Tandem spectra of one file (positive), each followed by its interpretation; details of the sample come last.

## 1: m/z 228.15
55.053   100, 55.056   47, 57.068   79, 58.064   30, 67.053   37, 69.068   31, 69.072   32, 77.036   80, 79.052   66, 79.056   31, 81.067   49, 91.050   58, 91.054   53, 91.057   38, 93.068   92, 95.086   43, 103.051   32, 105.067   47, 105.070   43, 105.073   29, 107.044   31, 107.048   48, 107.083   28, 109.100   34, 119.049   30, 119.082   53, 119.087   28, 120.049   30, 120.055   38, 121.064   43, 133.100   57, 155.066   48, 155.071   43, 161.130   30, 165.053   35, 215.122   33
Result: Small ions: 120.055 C6H6N3+, 105.070 C8H9+, 95.086 C7H11+, 91.054 C7H7+. Eluted at 17.5 min.

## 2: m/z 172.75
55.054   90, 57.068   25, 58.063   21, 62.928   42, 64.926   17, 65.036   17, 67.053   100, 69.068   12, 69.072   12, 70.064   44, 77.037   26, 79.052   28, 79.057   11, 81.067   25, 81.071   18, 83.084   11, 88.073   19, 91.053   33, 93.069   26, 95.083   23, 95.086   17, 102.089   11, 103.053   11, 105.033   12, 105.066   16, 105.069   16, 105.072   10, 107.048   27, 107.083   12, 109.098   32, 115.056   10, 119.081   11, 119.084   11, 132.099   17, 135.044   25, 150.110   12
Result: No annotation. Eluted at 17.5 min.

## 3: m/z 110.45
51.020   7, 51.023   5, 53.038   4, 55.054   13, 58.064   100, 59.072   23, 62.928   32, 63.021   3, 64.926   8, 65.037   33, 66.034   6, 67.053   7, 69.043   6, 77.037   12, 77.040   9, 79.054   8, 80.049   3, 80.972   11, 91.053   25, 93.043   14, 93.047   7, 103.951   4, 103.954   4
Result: Unassigned. Eluted at 17.5 min.

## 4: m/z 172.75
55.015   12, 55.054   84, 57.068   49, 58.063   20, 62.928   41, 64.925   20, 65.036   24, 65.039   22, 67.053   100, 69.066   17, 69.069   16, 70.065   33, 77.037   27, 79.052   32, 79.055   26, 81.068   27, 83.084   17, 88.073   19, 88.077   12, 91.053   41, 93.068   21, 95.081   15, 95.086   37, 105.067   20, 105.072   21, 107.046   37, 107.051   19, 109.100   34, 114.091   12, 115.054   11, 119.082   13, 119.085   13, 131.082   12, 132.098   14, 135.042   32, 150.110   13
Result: Unknown. Eluted at 17.5 min.

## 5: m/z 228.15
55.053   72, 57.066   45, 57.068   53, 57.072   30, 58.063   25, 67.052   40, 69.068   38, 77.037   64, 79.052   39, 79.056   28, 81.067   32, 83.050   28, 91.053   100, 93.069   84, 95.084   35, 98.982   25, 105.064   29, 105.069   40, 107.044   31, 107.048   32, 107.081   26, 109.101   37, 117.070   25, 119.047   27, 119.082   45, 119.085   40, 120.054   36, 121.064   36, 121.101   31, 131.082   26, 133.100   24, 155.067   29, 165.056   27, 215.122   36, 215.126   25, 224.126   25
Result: Small ions: 119.085 C9H11+, 117.070 C9H9+, 109.101 C8H13+, 107.081 C3H11N2O2+. Eluted at 17.5 min.

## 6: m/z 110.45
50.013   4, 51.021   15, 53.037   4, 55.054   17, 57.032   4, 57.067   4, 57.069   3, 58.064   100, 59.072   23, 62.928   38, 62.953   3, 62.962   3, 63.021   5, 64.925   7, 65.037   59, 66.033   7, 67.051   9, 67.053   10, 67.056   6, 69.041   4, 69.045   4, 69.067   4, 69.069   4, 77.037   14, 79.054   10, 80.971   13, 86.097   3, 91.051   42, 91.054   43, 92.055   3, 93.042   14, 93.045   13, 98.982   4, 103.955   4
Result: Unknown. Eluted at 17.5 min.

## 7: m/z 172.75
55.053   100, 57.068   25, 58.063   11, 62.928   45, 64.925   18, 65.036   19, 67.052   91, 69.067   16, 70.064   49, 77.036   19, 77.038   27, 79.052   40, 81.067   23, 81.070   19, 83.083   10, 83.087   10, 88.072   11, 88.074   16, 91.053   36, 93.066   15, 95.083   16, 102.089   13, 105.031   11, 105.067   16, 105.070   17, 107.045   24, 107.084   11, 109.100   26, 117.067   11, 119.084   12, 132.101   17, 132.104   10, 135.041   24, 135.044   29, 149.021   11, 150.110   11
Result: Not annotated. Eluted at 17.5 min.

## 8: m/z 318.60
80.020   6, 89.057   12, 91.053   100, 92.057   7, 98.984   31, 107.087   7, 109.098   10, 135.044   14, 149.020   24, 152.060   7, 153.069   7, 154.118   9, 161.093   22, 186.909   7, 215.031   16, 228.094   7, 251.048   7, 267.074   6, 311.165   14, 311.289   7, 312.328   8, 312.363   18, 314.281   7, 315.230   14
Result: Unknown. Eluted at 17.5 min.

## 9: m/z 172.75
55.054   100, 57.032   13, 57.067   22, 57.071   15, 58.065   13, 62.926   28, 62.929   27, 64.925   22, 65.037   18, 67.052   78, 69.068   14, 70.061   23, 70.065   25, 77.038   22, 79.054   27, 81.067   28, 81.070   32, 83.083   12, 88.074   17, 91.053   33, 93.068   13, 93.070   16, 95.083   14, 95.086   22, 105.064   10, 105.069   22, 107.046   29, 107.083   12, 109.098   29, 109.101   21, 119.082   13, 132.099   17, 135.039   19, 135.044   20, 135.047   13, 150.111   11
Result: Unknown. Eluted at 17.5 min.

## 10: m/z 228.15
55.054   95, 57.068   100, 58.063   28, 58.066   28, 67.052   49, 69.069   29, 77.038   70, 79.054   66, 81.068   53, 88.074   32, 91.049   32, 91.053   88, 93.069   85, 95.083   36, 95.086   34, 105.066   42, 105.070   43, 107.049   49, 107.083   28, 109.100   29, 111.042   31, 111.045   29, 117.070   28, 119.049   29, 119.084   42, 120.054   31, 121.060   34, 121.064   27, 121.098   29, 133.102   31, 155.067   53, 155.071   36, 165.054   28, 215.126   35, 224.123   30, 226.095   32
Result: Small ions: 133.102 C10H13+, 121.098 C4H13N2O2+, 117.070 C9H9+, 105.070 C8H9+, 95.086 C7H11+, 77.038 C6H5+, 69.069 C5H9+. Eluted at 17.5 min.

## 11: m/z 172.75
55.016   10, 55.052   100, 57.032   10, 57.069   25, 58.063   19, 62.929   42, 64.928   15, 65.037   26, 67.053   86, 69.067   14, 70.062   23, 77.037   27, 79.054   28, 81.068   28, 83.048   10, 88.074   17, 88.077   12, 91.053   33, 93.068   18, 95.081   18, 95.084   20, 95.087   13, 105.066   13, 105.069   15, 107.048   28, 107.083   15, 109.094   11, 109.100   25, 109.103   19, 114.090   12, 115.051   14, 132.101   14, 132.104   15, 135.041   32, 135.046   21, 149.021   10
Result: Unassigned. Eluted at 17.5 min.

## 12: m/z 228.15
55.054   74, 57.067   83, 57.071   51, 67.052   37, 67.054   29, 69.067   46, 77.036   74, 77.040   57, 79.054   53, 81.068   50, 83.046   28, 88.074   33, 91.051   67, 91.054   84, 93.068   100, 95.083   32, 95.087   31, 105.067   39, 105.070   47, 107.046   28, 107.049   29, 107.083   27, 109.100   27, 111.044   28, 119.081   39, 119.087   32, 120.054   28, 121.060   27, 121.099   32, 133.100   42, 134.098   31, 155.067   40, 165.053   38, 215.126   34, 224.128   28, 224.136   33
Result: Small ions: 105.070 C8H9+, 91.054 C7H7+, 67.054 C5H7+. Eluted at 17.5 min.

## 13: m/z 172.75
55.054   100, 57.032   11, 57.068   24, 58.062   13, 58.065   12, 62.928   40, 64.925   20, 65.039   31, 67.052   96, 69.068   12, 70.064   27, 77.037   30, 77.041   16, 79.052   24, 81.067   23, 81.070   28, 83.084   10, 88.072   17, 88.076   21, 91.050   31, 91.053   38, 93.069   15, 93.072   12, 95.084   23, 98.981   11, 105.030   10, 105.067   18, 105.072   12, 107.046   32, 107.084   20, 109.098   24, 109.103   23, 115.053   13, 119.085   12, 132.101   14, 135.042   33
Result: Not annotated. Eluted at 17.5 min.

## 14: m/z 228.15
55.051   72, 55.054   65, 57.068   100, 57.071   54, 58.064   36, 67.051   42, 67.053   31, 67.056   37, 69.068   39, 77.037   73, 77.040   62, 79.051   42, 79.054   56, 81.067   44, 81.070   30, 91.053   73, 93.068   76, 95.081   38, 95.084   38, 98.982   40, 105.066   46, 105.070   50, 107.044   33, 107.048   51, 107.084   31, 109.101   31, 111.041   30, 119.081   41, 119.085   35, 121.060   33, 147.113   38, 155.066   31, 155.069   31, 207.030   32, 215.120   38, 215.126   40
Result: Small ions: 119.085 C9H11+, 109.101 C8H13+, 105.070 C8H9+, 81.070 C6H9+. Eluted at 17.6 min.

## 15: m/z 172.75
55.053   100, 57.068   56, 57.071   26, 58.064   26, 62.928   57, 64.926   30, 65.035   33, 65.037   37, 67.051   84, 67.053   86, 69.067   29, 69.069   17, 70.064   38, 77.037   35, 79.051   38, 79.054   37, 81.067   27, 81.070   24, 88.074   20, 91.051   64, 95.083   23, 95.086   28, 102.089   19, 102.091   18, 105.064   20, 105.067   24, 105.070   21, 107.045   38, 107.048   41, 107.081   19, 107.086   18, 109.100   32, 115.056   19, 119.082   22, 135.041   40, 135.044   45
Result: Unassigned. Eluted at 17.6 min.

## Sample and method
Species named by the depositors: Water
Preparation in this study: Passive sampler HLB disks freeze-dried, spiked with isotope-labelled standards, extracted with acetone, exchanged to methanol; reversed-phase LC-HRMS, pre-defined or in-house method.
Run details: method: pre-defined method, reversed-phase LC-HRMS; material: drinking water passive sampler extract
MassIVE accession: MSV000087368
